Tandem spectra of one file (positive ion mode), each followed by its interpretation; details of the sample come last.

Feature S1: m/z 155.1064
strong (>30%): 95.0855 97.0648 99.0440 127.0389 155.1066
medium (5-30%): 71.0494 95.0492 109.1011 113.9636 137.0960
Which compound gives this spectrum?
Ion C9H15O2+, likely [M+H]+ of C9H14O2; structure open. Estimated probability 0.86. Retention 76 s.
Fragment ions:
  71.0494 C4H7O+ (C5H8O lost)
  95.0492 C6H7O+ (C3H8O lost)
  95.0855 C7H11+ (C2H4O2 lost)
  97.0648 C6H9O+ (C3H6O lost)
  99.0440 C5H7O2+ (C4H8 lost)
  109.1011 C8H13+ (CH2O2 lost)
  137.0960 C9H13O+ (H2O lost)
  155.1066 precursor

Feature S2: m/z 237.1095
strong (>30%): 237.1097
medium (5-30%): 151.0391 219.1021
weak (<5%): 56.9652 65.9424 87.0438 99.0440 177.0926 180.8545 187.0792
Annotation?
Best ion formula, uncertain: C11H18NaO4+. A better scan would help confirm this. Retention 73 s.

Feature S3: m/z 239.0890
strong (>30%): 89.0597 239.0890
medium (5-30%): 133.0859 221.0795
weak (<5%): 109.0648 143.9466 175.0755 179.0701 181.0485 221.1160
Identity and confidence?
Ion C10H16NaO5+, likely [M+Na]+ of C10H16O5; structure open. A better scan would help confirm this. Estimated probability 0.87. Retention 61 s.
Fragment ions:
  89.0597 C4H9O2+
  109.0648 C7H9O+
  133.0859 C6H13O3+
  179.0701 C10H11O3+ (H5NaO2 lost)
  239.0890 precursor

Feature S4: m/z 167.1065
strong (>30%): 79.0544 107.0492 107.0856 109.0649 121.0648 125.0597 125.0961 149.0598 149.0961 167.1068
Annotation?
Ion C10H15O2+, likely [M+H]+ of C10H14O2; structure open. Estimated probability 0.84. Retention 47 s.
Fragment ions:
  79.0544 C6H7+ (C4H8O2 lost)
  107.0492 C7H7O+ (C3H8O lost)
  107.0856 C8H11+ (C2H4O2 lost)
  109.0649 C7H9O+ (C3H6O lost)
  121.0648 C8H9O+ (C2H6O lost)
  125.0597 C7H9O2+ (C3H6 lost)
  125.0961 C8H13O+ (C2H2O lost)
  149.0961 C10H13O+ (H2O lost)
  167.1068 precursor

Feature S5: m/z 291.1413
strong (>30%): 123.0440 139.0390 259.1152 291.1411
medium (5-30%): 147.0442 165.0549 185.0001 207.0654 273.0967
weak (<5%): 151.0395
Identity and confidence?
Mass differences fit CH4O to 259.1152. Small ions: 123.0440 C7H7O2+. Ranked ion formulas (unconfirmed): C11H24NaO7+ 0.47. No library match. Retention 48 s.

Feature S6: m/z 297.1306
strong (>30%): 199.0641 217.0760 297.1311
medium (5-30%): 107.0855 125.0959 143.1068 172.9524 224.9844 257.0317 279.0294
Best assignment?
Small ions: 143.1068 C8H15O2+, 125.0959 C8H13O+, 107.0855 C8H11+. Formula: undetermined. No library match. Retention 52 s.

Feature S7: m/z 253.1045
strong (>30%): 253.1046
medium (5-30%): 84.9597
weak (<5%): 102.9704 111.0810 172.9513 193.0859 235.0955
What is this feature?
Reads as inorganic or metal-containing ion. Estimated probability 0.80. Retention 76 s.

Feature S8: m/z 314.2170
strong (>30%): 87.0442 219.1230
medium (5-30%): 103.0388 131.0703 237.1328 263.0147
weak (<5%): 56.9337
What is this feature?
Small ions: 103.0388 C4H7O3+, 87.0442 C4H7O2+. Formula: undetermined. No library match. Retention 64 s.

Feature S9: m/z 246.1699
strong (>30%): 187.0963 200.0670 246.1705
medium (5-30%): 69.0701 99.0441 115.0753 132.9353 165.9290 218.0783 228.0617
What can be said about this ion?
Composition C12H24NO4+; not identified further. A better scan would help confirm this. Estimated probability 0.97. Retention 50 s.
Fragment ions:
  69.0701 C5H9+
  99.0441 C5H7O2+
  115.0753 C6H11O2+
  187.0963 C9H15O4+ (C3H9N lost)
  246.1705 precursor

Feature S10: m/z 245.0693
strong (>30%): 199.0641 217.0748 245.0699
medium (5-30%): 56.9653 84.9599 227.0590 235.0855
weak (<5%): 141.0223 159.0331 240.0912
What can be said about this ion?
Reads as metal adduct ion. Estimated probability 0.85. Retention 43 s.

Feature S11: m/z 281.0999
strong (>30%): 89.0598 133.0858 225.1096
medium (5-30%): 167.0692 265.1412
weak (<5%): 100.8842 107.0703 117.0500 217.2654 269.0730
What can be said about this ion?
Small ions: 133.0858 C6H13O3+, 89.0598 C4H9O2+. Possible markers: 133.0858 (polyethylene glycol unit), 89.0598 (polyethylene glycol unit). Formula: undetermined. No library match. Retention 66 s.

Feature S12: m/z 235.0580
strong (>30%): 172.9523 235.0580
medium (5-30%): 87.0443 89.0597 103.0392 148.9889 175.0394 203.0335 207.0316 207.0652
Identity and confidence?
Small ions: 103.0392 C4H7O3+, 89.0597 C4H9O2+, 87.0443 C4H7O2+. Possible markers: 89.0597 (polyethylene glycol unit). Formula: undetermined. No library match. Retention 38 s.

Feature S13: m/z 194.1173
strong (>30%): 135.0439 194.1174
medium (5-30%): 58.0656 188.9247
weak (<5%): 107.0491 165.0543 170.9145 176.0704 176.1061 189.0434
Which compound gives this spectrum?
Tentatively (4-carboxyphenyl)methyl-trimethylazanium, C[N+](C)(C)Cc1ccc(C(=O)O)cc1 (C11H16NO2, [M]+). A better scan would help confirm this. Estimated probability 0.62. Retention 39 s.
Possible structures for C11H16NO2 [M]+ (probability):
  (4-carboxyphenyl)methyl-trimethylazanium, C[N+](C)(C)Cc1ccc(C(=O)O)cc1, p=62%
  (3-carboxyphenyl)methyl-trimethylazanium, C[N+](C)(C)Cc1cccc(C(=O)O)c1, p=3%
  other, p=35%
Fragment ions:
  58.0656 C3H8N+
  107.0491 C7H7O+ (C4H9NO lost)
  135.0439 C8H7O2+ (C3H9N lost)
  176.1061 C11H14NO+ (H2O lost)
  194.1174 precursor

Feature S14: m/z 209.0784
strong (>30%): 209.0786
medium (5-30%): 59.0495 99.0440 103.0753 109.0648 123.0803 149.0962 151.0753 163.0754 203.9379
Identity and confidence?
Best ion formula, uncertain: C9H14NaO4+. Estimated probability 0.77. Retention 62 s.
Fragment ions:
  59.0495 C3H7O+
  99.0440 C5H7O2+
  103.0753 C5H11O2+
  109.0648 C7H9O+
  123.0803 C8H11O+ (CH3NaO3 lost)
  151.0753 C9H11O2+ (H3NaO2 lost)
  209.0786 precursor

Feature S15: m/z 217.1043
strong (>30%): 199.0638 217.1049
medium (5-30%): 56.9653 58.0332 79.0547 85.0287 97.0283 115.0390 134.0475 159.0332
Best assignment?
Small ions: 79.0547 C6H7+. Formula: undetermined. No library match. Retention 43 s.

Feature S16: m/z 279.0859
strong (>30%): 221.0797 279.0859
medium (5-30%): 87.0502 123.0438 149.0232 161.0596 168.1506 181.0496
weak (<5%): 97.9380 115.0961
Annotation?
Best ion formula, uncertain: C14H15O6+. This ion alone may not settle the call. Retention 40 s.

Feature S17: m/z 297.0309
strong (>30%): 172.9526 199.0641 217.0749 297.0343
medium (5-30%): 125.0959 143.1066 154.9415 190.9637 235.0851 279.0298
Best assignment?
Mass differences fit SO3 to 217.0749. Formula: undetermined. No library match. Retention 44 s.

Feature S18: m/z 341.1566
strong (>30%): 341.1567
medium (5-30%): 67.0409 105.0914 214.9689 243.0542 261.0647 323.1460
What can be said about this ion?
Best ion formula, uncertain: C15H26NaO7+. A better scan would help confirm this. Retention 71 s.

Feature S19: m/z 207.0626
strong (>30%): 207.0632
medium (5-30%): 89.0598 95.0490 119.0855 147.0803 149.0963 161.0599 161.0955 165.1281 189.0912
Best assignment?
Composition C9H12NaO4+; not identified further. This ion alone may not settle the call. Retention 46 s.

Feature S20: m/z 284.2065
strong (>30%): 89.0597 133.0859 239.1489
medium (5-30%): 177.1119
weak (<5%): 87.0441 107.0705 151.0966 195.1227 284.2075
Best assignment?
Tentatively 3,6,9,12,15-Pentaoxaheptadecan-1-ol, CCOCCOCCOCCOCCOCCO (C12H26O6, [M+NH4]+). Estimated probability 0.55. Retention 36 s.
Possible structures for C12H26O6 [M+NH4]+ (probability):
  3,6,9,12,15-Pentaoxaheptadecan-1-ol, CCOCCOCCOCCOCCOCCO, p=55%
  other, p=45%
Fragment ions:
  89.0597 C4H9O2+
  133.0859 C6H13O3+
  151.0966 C6H15O4+
  195.1227 C8H19O5+ (C4H11NO lost)
  239.1489 C10H23O6+ (C2H7N lost)
  284.2075 precursor

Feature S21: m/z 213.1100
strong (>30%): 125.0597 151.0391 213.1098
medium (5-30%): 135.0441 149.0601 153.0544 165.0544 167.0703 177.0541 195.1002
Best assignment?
Best ion formula, uncertain: C9H18NaO4+. This spectrum alone may not be enough to confirm it. Retention 56 s.

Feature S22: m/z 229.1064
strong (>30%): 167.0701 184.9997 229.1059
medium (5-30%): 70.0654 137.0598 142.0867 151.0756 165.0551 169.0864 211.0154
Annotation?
Mass differences fit C2H4O2 to 169.0864. Small ions: 169.0864 C9H13O3+, 151.0756 C9H11O2+, 137.0598 C8H9O2+, 70.0654 C4H8N+. Possible markers: 70.0654 (proline immonium). Formula: undetermined. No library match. Retention 35 s.

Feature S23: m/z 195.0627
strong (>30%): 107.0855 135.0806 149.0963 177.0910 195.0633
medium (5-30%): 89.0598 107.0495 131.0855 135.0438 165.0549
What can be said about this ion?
Best ion formula, uncertain: C8H12NaO4+. Retention 54 s.

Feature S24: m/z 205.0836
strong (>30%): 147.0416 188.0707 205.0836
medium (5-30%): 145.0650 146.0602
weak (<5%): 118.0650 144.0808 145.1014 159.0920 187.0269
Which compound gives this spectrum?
Best ion formula, uncertain: C10H14NaO3+. A better scan would help confirm this. Estimated probability 0.79. Retention 55 s.
Fragment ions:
  145.0650 C10H9O+ (H5NaO2 lost)
  147.0416 C7H8NaO2+ (C3H6O lost)
  205.0836 precursor

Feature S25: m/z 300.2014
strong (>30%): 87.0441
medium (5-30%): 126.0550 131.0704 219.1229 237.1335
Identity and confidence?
Tentatively Hexaethylene glycol, OCCOCCOCCOCCOCCOCCO (C12H26O7, [M+NH4]+). Estimated probability 0.61. Retention 34 s.
Possible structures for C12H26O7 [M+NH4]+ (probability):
  Hexaethylene glycol, OCCOCCOCCOCCOCCOCCO, p=61%
  other, p=39%
Fragment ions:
  87.0441 C4H7O2+
  131.0704 C6H11O3+
  219.1229 C10H19O5+ (C2H11NO2 lost)
  237.1335 C10H21O6+ (C2H9NO lost)

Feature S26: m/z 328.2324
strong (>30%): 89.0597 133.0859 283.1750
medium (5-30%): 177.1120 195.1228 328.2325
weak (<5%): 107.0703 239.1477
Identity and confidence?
Tentatively CCOCCOCCOCCOCCOCCOCCO (C14H30O7, [M+NH4]+). Estimated probability 0.63. Retention 83 s.
Possible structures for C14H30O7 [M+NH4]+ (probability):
  CCOCCOCCOCCOCCOCCOCCO, p=63%
  other, p=37%
Fragment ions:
  89.0597 C4H9O2+
  133.0859 C6H13O3+
  177.1120 C8H17O4+
  195.1228 C8H19O5+
  283.1750 C12H27O7+ (C2H7N lost)
  328.2325 precursor

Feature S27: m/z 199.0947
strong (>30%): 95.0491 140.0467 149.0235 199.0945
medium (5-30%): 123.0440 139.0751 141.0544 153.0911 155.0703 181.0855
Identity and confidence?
Best ion formula, uncertain: C8H16NaO4+. This ion alone may not settle the call. Retention 41 s.

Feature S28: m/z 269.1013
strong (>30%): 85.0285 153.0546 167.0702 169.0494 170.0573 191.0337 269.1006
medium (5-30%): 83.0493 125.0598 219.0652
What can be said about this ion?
Ranked ion formulas (unconfirmed): C13H17O6+ 0.82. Top candidate: [M+H]+ of C13H16O6. Assuming C13H17O6+: main product ions: 219.0652 C12H11O4+, 191.0337 C10H7O4+, 169.0494 C8H9O4+, 167.0702 C9H11O3+, 153.0546 C8H9O3+, 125.0598 C7H9O2+, 85.0285 C4H5O2+, 83.0493 C5H7O+. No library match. Retention 33 s.

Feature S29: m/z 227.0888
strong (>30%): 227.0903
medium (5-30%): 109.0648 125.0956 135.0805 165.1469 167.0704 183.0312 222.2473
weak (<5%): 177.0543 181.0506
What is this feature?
Best ion formula, uncertain: C9H16NaO5+. A better scan would help confirm this. Retention 75 s.

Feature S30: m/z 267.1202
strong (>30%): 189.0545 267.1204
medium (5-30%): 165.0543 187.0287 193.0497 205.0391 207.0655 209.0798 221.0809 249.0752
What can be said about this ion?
Best ion formula, uncertain: C12H20NaO5+. A better scan would help confirm this. Retention 41 s.

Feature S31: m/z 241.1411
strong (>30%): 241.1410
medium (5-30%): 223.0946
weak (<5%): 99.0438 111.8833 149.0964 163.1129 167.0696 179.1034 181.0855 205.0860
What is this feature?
Formula: undetermined. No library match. Retention 79 s.

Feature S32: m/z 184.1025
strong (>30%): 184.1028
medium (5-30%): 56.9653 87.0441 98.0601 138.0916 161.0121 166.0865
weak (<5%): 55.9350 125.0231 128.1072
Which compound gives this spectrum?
Formula: undetermined. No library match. Retention 56 s.

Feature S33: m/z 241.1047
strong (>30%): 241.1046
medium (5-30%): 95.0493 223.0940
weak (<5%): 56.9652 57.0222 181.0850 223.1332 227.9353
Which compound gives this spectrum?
Best ion formula, uncertain: C10H18NaO5+. Estimated probability 0.85. Retention 76 s.
Fragment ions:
  95.0493 C6H7O+
  181.0850 C10H13O3+ (H5NaO2 lost)
  223.0940 C10H16NaO4+ (H2O lost)
  241.1046 precursor

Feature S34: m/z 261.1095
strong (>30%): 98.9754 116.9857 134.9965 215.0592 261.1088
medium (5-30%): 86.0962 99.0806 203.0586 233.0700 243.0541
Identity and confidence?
Small ions: 99.0806 C6H11O+, 86.0962 C5H12N+. Possible markers: 86.0962 (leucine or isoleucine immonium). Formula: undetermined. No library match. Retention 64 s.

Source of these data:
Source: Homo sapiens
Acquired on: Q Exactive
Clinical group: Staphylococcus aureus device infection
Material: nasal cavity swab
Treatment: bacteriophage therapy with antibiotics
Extract: ethanol-water (1:1)
Method: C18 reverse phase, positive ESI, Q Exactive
Time: day 16
Project: Bacteriophage
Keywords: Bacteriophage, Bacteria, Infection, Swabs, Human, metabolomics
